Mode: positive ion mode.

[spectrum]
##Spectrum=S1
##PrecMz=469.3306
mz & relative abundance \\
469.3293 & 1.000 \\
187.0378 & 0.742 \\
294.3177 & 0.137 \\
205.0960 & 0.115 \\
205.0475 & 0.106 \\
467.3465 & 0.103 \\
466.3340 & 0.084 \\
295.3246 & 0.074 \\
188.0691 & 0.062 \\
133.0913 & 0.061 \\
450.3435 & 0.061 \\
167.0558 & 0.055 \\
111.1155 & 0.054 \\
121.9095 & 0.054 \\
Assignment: Ion formula probably C30H45O4+. Estimated probability 0.79. It comes off at 445 s.
Structure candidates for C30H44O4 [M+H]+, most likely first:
CCCCCCCCC=CCCCCCCCCOc1cc(C(=O)OC)c(O)c2ccccc12 (15%)
none of these (85%)
Assigned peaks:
469.3293 precursor
187.0378 C11H7O3+

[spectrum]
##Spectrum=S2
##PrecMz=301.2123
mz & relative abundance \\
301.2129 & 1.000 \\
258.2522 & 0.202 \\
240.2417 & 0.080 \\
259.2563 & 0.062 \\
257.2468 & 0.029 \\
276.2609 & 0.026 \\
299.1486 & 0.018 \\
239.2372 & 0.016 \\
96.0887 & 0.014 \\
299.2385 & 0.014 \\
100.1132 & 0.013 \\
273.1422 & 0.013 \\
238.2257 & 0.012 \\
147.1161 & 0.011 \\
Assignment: Small ions: 147.1161 C11H15+. No confident formula. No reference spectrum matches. It comes off at 449 s.

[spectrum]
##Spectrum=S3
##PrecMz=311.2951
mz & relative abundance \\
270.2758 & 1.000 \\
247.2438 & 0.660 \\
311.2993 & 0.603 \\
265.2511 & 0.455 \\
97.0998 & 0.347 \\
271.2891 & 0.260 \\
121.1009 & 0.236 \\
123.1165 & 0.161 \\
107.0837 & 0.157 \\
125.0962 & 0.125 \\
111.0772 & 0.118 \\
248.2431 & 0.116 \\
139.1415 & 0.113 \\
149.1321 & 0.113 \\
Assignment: Small ions: 123.1165 C9H15+. No confident formula. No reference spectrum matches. It comes off at 450 s.

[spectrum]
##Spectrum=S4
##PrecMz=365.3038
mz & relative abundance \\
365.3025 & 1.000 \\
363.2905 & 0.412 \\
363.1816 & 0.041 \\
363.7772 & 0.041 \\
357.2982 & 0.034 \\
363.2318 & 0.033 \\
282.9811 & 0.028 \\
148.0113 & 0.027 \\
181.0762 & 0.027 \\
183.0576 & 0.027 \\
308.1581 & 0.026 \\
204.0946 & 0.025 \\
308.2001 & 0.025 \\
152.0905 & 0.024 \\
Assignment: Ion formula probably C23H41O3+. This scan alone may not settle the call. It comes off at 453 s.

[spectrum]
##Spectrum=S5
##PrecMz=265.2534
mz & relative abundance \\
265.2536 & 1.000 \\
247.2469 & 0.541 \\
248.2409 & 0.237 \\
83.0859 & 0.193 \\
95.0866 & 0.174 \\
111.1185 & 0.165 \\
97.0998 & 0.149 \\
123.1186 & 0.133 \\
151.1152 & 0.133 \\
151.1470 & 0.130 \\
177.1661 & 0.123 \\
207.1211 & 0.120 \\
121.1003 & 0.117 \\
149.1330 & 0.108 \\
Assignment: Ion formula C18H33O+; adduct and structure open. It comes off at 456 s.

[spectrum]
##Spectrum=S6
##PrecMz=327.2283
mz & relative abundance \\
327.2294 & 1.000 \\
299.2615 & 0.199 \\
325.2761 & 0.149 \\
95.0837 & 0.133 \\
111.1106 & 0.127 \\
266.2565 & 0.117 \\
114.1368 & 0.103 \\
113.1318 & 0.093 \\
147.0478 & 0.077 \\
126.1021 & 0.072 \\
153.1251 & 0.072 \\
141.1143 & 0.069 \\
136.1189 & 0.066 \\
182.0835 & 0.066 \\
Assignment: Ion formula probably C20H32NaO2+. Another ion of the same compound would help confirm this. It comes off at 456 s.

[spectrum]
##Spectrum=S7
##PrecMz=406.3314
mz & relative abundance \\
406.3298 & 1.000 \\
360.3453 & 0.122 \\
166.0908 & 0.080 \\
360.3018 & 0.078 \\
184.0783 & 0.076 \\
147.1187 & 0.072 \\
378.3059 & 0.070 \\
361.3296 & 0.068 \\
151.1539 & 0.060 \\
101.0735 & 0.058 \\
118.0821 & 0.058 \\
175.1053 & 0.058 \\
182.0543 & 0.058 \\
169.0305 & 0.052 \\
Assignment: Ion formula probably C25H44NO3+. It comes off at 456 s.

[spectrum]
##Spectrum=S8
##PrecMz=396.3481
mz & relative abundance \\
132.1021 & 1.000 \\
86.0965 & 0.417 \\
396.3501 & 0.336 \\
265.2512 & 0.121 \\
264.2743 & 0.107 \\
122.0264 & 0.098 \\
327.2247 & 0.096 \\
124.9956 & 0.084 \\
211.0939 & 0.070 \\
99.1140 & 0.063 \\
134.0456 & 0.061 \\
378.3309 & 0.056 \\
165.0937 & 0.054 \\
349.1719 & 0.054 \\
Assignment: Likely formula C24H45NO3 ([M+H]+, ion C24H46NO3+). Class: Carboxylic acids and derivatives. Estimated probability 0.82. It comes off at 456 s.
Assigned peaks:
396.3501 precursor
265.2512 C18H33O+
132.1021 C6H14NO2+
86.0965 C5H12N+

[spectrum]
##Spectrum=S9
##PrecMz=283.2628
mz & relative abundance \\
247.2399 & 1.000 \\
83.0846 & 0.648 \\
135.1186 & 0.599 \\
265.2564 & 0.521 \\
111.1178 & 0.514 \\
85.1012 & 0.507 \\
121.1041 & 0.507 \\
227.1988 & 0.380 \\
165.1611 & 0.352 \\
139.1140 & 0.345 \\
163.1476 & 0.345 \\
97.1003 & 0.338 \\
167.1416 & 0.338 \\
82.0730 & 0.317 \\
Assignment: Ion formula C18H35O2+; adduct and structure open. Some main peaks are unassigned, so the spectrum may be mixed. It comes off at 457 s.

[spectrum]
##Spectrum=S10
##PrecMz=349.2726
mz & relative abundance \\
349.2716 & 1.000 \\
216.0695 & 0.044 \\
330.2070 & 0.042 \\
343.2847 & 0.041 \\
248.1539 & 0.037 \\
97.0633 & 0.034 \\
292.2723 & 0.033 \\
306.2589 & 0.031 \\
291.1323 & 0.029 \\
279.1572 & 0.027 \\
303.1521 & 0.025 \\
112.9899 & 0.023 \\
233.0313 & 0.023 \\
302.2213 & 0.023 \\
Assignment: Ion formula probably C22H37O3+. This scan alone may not settle the call. It comes off at 457 s.

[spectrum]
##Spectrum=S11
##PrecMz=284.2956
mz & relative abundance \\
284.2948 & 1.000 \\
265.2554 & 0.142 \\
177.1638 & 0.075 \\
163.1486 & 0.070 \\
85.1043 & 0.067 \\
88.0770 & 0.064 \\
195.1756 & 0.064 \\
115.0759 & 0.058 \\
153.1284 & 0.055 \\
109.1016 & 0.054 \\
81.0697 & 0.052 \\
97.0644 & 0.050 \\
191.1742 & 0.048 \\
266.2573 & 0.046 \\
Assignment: Ion formula probably C18H38NO+. It comes off at 457 s.

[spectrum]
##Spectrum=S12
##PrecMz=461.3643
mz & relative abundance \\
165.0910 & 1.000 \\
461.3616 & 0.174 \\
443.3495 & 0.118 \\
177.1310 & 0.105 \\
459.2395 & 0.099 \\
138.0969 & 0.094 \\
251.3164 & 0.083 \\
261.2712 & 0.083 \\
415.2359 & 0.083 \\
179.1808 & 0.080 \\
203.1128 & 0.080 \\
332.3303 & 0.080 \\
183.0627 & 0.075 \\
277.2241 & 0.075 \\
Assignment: Ion formula probably C29H49O4+. Class: Prenol lipids. Estimated probability 0.55. It comes off at 458 s.
Structure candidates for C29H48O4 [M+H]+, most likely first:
13'-carboxy-alpha-tocopherol, Cc1c(C)c2c(c(C)c1O)CCC(C)(CCCC(C)CCCC(C)CCCC(C)C(=O)O)O2 (39%)
none of these (61%)
Assigned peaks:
461.3616 precursor
443.3495 C29H47O3+
165.0910 C10H13O2+

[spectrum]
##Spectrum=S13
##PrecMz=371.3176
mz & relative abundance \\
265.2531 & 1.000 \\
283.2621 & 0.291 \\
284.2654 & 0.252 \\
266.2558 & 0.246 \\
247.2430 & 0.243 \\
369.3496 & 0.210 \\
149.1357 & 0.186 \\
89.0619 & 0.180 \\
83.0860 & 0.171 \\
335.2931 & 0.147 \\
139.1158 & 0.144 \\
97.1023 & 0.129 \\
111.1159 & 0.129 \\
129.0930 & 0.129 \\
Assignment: Ion formula C22H43O4+; adduct and structure open. This scan alone may not settle the call. It comes off at 461 s.

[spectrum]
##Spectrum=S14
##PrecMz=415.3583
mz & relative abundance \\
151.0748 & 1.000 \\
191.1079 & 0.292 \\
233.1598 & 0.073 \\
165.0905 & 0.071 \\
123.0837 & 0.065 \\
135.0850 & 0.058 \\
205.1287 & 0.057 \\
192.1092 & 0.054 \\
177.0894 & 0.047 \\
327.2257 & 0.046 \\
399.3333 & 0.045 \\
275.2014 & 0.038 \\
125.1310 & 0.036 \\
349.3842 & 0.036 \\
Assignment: Ion formula probably C28H47O2+. Class: Prenol lipids. Estimated probability 0.79. It comes off at 462 s.
Structure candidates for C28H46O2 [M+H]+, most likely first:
CC(C)=CCCC(C)CCCC(C)CCCC1(C)CCc2cc(O)c(C)c(C)c2O1 (14%)
CC(=CCCC1(C)CCc2cc(O)c(C)c(C)c2O1)CCCC(C)CCCC(C)C (13%)
CC(=CCCC(C)CCCC1(C)CCc2cc(O)c(C)c(C)c2O1)CCCC(C)C (11%)
CC(=CCCC(C)CCCC1(C)CCc2c(C)c(O)cc(C)c2O1)CCCC(C)C (10%)
CC(C)=CCCC(C)CCCC(C)CCCC1(C)CCc2c(C)c(O)cc(C)c2O1 (8%)
none of these (44%)
Assigned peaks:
165.0905 C10H13O2+
151.0748 C9H11O2+

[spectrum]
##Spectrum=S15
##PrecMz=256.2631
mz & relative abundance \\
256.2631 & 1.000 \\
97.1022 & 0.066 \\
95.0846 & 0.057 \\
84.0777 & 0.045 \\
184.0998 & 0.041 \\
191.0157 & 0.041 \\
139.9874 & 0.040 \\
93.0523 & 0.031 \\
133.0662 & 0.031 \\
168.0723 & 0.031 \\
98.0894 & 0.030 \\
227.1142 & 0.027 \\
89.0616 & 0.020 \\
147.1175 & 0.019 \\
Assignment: Ion formula probably C16H34NO+. It comes off at 462 s.

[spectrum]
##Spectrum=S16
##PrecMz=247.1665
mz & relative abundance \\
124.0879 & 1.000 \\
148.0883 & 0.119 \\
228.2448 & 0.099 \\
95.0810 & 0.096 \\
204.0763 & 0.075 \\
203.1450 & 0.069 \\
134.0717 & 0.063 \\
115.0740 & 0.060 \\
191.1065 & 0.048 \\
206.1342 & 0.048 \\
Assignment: Ion formula probably C12H19N6+. This scan alone may not settle the call. Estimated probability 0.80. It comes off at 465 s.
Assigned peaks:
134.0717 C7H8N3+
124.0879 C6H10N3+

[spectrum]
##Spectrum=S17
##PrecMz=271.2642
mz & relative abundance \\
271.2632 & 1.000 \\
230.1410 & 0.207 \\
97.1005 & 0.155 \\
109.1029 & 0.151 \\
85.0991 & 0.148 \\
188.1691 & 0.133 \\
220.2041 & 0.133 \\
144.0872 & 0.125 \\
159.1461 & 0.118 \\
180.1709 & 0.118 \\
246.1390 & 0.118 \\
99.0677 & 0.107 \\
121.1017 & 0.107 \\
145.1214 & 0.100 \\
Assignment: Ion formula C17H35O2+; adduct and structure open. This scan alone may not settle the call. It comes off at 466 s.

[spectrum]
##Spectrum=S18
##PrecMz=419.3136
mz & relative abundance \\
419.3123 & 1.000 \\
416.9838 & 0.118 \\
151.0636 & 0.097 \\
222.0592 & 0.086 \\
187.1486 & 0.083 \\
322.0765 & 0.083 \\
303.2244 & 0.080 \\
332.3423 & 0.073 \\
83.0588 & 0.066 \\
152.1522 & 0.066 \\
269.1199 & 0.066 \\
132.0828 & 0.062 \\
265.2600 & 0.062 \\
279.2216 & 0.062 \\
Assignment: Ion formula probably C24H44NaO4+. Another ion of the same compound would help confirm this. It comes off at 466 s.

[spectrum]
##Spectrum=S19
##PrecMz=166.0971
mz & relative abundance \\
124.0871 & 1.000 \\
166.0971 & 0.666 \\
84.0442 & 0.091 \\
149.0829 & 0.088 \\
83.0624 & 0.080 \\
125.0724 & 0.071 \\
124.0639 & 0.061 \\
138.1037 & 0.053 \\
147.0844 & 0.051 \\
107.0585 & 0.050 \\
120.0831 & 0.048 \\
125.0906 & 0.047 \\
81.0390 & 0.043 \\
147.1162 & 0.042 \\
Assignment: Likely formula C8H11N3O ([M+H]+, ion C8H12N3O+). This scan alone may not settle the call. Estimated probability 0.80. It comes off at 467 s.
Assigned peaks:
166.0971 precursor
124.0871 C6H10N3+
84.0442 C4H6NO+

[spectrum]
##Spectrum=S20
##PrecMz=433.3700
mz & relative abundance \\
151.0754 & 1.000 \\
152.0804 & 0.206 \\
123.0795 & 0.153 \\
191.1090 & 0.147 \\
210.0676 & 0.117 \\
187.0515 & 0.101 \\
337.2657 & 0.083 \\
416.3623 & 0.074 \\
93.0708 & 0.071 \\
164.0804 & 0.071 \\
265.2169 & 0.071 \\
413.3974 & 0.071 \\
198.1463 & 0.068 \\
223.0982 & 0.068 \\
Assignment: Likely formula C28H48O3 ([M+H]+, ion C28H49O3+). This scan alone may not settle the call. Estimated probability 0.77. It comes off at 468 s.
Structure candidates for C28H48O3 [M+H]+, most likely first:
13'-Hydroxy-gamma-tocopherol, Cc1c(O)cc2c(c1C)OC(C)(CCCC(C)CCCC(C)CCCC(C)CO)CC2 (16%)
none of these (84%)
Assigned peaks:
265.2169 C17H29O2+
151.0754 C9H11O2+
123.0795 C8H11O+
93.0708 C7H9+

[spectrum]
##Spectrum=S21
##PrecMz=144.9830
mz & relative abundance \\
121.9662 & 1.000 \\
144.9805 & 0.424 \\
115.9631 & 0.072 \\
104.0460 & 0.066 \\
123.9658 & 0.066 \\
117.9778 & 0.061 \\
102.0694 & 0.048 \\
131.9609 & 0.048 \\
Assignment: Likely inorganic or metal-containing ion. Estimated probability 0.80. It comes off at 471 s.

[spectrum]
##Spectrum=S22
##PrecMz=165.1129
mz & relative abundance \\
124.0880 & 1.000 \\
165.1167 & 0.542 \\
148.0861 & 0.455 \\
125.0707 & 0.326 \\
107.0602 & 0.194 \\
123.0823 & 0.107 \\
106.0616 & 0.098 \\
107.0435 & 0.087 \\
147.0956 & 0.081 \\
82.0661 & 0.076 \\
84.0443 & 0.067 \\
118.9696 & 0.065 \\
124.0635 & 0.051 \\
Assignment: Mass differences fit NH3 to 148.0861. Small ions: 148.0861 C8H10N3+, 107.0602 C6H7N2+, 82.0661 C5H8N+. No confident formula. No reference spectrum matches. It comes off at 472 s.

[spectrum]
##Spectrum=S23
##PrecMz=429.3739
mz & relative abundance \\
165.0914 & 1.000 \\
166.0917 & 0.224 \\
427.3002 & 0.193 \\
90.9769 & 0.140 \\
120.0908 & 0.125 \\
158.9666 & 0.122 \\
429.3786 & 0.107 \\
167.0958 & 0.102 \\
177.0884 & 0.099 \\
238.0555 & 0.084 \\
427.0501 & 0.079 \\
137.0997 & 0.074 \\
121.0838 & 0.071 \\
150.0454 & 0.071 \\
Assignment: Ion formula probably C29H49O2+. Estimated probability 0.55. It comes off at 477 s.
Assigned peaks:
165.0914 C10H13O2+

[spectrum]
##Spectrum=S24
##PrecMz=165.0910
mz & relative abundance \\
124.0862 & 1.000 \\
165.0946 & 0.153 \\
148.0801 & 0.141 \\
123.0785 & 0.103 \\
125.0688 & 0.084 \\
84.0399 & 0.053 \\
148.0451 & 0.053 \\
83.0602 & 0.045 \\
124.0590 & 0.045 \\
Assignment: Ion formula probably C10H13O2+. This scan alone may not settle the call. Some main peaks are unassigned, so the spectrum may be mixed. It comes off at 477 s.

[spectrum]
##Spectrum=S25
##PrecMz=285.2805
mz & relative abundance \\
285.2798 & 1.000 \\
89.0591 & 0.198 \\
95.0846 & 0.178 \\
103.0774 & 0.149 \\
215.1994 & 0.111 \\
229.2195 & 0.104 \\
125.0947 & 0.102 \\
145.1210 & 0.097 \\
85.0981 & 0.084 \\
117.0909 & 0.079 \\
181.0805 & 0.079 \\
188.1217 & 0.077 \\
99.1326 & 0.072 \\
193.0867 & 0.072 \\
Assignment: Ion formula probably C18H37O2+. It comes off at 481 s.

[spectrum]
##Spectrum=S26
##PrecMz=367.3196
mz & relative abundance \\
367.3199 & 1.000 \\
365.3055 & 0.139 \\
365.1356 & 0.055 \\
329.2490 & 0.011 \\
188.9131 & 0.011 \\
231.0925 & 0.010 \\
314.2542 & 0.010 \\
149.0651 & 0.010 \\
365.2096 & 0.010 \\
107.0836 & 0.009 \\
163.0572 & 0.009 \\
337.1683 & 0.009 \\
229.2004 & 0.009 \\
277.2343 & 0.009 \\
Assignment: Ion formula probably C21H44NaO3+. This scan alone may not settle the call. It comes off at 481 s.

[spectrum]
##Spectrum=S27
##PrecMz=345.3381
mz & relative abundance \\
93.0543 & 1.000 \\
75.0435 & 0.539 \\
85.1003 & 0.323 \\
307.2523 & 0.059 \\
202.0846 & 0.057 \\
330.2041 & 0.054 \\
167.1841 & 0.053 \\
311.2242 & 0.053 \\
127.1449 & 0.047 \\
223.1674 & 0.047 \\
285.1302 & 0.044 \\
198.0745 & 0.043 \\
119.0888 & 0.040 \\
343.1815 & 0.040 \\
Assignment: Probably MG O-18:0, C21H44O3, as [M+H]+. This scan alone may not settle the call. Estimated probability 0.81. It comes off at 482 s.
Assigned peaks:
93.0543 C3H9O3+
85.1003 C6H13+
75.0435 C3H7O2+

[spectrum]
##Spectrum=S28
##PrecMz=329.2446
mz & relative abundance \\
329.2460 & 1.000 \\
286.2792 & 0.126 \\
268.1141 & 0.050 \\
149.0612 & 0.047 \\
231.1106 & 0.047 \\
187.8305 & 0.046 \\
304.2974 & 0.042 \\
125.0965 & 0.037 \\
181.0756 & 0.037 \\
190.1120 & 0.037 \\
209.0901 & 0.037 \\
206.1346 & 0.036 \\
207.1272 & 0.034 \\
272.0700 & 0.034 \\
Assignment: Ion formula probably C20H34NaO2+. Another ion of the same compound would help confirm this. It comes off at 482 s.

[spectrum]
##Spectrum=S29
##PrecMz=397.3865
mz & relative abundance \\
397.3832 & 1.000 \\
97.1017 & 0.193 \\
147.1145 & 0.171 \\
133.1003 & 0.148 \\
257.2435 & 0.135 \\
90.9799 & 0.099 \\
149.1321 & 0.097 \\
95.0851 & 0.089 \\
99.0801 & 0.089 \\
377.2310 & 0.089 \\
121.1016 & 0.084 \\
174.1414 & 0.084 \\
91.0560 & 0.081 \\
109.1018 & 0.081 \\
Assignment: Small ions: 149.1321 C11H17+, 133.1003 C10H13+, 121.1016 C9H13+, 109.1018 C8H13+, 97.1017 C7H13+, 95.0851 C7H11+. No confident formula. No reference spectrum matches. It comes off at 492 s.

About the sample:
Source: Homo sapiens
MS platform: impact
Method: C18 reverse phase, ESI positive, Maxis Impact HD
Time: day 2
Material: feces
Clinical group: healthy
Extract: ethanol-water (9:1)
Title: Malawi Legume Study
